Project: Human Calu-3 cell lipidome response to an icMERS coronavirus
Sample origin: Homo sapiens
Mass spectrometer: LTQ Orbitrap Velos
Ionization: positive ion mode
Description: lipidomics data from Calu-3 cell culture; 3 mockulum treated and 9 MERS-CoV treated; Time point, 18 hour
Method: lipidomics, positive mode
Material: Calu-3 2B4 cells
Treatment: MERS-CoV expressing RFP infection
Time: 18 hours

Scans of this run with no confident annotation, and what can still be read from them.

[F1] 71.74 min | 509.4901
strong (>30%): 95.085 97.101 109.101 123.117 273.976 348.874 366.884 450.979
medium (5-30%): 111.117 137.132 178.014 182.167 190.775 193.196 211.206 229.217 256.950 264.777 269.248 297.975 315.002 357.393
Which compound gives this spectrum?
Best ion formula, uncertain: C33H65O3+. A better scan would help confirm this.

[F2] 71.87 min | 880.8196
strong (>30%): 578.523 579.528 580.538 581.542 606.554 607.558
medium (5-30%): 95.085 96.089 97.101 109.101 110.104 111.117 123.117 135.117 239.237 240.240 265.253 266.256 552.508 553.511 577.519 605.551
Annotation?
Best ion formula, uncertain: C55H108NO6+. What was isolated is the M+2 isotope of that ion.

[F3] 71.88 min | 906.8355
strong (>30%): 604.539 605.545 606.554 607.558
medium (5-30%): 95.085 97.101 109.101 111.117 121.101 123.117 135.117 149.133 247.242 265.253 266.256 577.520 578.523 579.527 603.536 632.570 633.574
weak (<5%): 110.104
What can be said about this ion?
The ion is C57H110NO6+. What was isolated is the M+2 isotope of that ion.

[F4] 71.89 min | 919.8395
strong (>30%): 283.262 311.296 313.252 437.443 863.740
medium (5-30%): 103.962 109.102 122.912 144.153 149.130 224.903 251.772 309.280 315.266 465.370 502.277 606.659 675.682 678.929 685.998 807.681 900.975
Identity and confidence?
Best ion formula, uncertain: C57H111N2O6+. This ion alone may not settle the call.

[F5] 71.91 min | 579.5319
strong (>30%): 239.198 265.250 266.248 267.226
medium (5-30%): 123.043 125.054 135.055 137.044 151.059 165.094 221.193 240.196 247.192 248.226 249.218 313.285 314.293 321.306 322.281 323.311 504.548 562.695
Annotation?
The ion is C37H71O4+. A better scan would help confirm this. Some main peaks are unassigned, so the spectrum may be mixed.

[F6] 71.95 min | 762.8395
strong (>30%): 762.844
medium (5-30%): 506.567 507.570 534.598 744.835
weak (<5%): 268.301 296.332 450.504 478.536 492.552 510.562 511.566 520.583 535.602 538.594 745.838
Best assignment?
Tentatively hexadecyl-hydroxy-dioctadecylazanium, CCCCCCCCCCCCCCCCCC[N+](O)(CCCCCCCCCCCCCCCC)CCCCCCCCCCCCCCCCCC or a related isomer (C52H108NO, [M]+). (p = 0.69).
Annotated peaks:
  762.844 = C52H108NO+ (precursor)
  744.835 = C52H106N+ loss of H2O
  538.594 = C36H76NO+
  534.598 = C37H76N+
  510.562 = C34H72NO+
  506.567 = C35H72N+
  492.552 = C34H70N+
  296.332 = C20H42N+
  268.301 = C18H38N+
Possible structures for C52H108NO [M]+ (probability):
  hexadecyl-hydroxy-dioctadecylazanium, CCCCCCCCCCCCCCCCCC[N+](O)(CCCCCCCCCCCCCCCC)CCCCCCCCCCCCCCCCCC (0.69)
  something else (0.31)

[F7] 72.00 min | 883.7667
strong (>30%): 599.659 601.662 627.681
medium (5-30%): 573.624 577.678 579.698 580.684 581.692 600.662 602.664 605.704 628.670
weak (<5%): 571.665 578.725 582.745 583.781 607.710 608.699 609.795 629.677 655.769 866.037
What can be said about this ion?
The ion is C55H104NaO6+. A better scan would help confirm this.

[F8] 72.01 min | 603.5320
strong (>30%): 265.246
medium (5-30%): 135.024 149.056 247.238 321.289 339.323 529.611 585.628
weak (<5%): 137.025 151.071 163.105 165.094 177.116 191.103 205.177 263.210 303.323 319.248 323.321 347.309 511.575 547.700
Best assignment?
Best ion formula, uncertain: C39H71O4+. Some main peaks are unassigned, so the spectrum may be mixed.

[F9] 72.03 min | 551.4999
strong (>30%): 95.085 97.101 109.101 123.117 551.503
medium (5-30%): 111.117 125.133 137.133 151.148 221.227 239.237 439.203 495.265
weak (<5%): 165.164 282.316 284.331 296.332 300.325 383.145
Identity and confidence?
The ion is C35H67O4+. Likely class: Glycerolipids. (p = 1.00).
Annotated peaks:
  551.503 = C35H67O4+ (precursor)
  239.237 = C16H31O+
  221.227 = C16H29+
  151.148 = C11H19+
  137.133 = C10H17+
  125.133 = C9H17+
  123.117 = C9H15+
  111.117 = C8H15+
  109.101 = C8H13+
  97.101 = C7H13+
  95.085 = C7H11+

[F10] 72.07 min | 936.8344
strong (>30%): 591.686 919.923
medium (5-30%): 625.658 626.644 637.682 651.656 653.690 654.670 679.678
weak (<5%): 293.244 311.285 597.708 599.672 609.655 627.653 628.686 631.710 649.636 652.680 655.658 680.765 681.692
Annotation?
Best ion formula, uncertain: C61H110NO5+. A better scan would help confirm this.

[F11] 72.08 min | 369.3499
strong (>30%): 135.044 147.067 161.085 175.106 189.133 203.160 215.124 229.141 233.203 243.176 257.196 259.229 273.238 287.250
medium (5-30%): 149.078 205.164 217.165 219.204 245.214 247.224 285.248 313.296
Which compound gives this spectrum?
The ion is C27H45+. A better scan would help confirm this. Some main peaks are unassigned, so the spectrum may be mixed.

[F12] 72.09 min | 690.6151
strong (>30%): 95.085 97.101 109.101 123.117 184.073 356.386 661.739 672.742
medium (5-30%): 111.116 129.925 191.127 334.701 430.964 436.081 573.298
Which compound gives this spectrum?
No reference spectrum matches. Formula: undetermined. Small ions: 123.117 C9H15+, 109.101 C8H13+, 97.101 C7H13+, 95.085 C7H11+.

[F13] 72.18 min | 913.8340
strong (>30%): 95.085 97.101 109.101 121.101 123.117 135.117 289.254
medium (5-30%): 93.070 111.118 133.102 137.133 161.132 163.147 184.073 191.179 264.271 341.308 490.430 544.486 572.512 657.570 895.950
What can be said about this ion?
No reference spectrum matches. Formula: undetermined. Small ions: 161.132 C12H17+, 137.133 C10H17+, 135.117 C10H15+, 133.102 C10H13+, 123.117 C9H15+, 121.101 C9H13+, 111.118 C8H15+, 109.101 C8H13+, 97.101 C7H13+, 95.085 C7H11+, 93.070 C7H9+.

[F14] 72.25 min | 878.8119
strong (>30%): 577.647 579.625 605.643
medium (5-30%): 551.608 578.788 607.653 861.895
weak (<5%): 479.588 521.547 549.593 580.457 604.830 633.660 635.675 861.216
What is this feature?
Best ion formula, uncertain: C55H108NO6+. A better scan would help confirm this.

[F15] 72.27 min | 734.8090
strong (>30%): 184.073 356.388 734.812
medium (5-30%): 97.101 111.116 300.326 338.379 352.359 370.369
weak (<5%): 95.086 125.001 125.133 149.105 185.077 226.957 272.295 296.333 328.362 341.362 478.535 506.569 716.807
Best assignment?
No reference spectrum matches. Formula: undetermined. Small ions: 111.116 C8H15+, 97.101 C7H13+.

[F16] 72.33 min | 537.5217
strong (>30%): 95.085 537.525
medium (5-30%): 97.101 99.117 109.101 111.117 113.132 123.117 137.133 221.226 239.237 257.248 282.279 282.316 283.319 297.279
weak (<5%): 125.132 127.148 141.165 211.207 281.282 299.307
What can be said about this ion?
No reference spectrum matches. Candidate ion formulas, none certain: C35H69O3+ 0.62. The first would be C35H68O3 as [M+H]+. Under C35H69O3+: fragments: 297.279 C19H37O2+, 257.248 C16H33O2+, 239.237 C16H31O+, 221.226 C16H29+, 137.133 C10H17+, 127.148 C9H19+, 125.132 C9H17+, 123.117 C9H15+, 113.132 C8H17+, 111.117 C8H15+, 109.101 C8H13+, 99.117 C7H15+, 97.101 C7H13+, 95.085 C7H11+.

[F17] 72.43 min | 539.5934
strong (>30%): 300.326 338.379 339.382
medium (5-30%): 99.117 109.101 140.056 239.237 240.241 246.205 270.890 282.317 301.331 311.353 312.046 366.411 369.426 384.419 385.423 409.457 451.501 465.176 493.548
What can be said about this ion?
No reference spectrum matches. Formula: undetermined. Small ions: 109.101 C8H13+, 99.117 C7H15+.

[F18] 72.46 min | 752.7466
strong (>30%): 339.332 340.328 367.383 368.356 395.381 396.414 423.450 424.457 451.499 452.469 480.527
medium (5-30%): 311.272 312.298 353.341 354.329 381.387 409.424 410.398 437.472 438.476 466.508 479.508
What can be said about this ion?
Best ion formula, uncertain: C48H98NO4+. A better scan would help confirm this.

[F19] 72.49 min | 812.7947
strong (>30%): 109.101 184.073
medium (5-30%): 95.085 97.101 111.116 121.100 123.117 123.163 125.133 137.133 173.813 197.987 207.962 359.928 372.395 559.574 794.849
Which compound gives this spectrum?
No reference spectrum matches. Formula: undetermined. Small ions: 137.133 C10H17+, 125.133 C9H17+, 123.117 C9H15+, 111.116 C8H15+, 109.101 C8H13+, 97.101 C7H13+, 95.085 C7H11+.

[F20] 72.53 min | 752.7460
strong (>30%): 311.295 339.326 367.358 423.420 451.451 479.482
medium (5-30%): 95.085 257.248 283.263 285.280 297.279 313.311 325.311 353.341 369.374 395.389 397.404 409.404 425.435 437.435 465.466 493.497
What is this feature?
Likely formula C48H94O4 ([M+NH4]+, ion C48H98NO4+). (p = 0.70).
Annotated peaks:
  493.497 = C33H65O2+
  479.482 = C32H63O2+
  465.466 = C31H61O2+
  451.451 = C30H59O2+
  437.435 = C29H57O2+
  425.435 = C28H57O2+
  423.420 = C28H55O2+
  409.404 = C27H53O2+
  397.404 = C26H53O2+
  395.389 = C26H51O2+
  369.374 = C24H49O2+
  367.358 = C24H47O2+
  353.341 = C23H45O2+
  339.326 = C22H43O2+
  325.311 = C21H41O2+
  313.311 = C20H41O2+
  311.295 = C20H39O2+
  297.279 = C19H37O2+
  285.280 = C18H37O2+
  283.263 = C18H35O2+
  257.248 = C16H33O2+
  95.085 = C7H11+

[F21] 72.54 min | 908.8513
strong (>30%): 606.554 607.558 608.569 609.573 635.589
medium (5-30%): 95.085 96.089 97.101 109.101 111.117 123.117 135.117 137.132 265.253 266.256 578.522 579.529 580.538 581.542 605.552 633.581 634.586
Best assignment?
The ion is C57H112NO6+. What was isolated is the M+2 isotope of that ion.

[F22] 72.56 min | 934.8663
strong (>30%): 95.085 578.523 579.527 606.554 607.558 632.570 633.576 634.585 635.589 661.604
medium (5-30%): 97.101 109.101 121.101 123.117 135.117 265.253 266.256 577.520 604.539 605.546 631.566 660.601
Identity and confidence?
The ion is C59H114NO6+. What was isolated is the M+2 isotope of that ion.
